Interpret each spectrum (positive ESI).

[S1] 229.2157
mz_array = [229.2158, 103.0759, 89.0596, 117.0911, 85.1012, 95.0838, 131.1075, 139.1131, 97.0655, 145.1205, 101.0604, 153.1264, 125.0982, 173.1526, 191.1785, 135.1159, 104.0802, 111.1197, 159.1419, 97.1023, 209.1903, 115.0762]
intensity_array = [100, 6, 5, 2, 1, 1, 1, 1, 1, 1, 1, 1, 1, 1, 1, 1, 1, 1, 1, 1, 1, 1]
assignment = ["C14H29O2+ (precursor)", "C5H11O2+", "", "C6H13O2+", "C6H13+", "", "", "", "C6H9O+", "", "", "", "", "C10H21O2+ loss of C4H8", "", "", "", "", "", "", "", ""]
Annotation: Ion C14H29O2+, likely [M+H]+ of C14H28O2; structure open. Likely class: Fatty Acyls. This scan alone may not settle the call. Elutes at 7.0 min.

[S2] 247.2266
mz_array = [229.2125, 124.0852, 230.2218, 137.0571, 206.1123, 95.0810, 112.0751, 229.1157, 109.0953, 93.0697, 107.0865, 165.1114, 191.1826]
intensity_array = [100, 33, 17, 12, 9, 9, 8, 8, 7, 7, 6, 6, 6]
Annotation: Ion formula probably C14H31O3+. This scan alone may not settle the call. Elutes at 7.0 min.

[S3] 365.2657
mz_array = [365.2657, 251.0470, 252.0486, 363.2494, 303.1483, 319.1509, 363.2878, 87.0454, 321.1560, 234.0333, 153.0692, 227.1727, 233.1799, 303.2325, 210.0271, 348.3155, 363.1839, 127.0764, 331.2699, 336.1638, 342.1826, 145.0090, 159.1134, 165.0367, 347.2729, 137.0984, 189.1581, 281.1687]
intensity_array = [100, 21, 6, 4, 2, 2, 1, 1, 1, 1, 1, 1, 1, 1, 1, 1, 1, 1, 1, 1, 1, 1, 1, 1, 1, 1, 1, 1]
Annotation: Ion formula probably C22H37O4+. This scan alone may not settle the call. Elutes at 7.0 min.

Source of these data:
Organism: Homo sapiens
Mass spectrometer: maXis
Preparation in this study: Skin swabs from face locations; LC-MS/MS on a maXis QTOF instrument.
Sample metadata: treatment: Colgate facial cleanser; time: day 1, 8 hours after first use; material: facial skin swab
Study: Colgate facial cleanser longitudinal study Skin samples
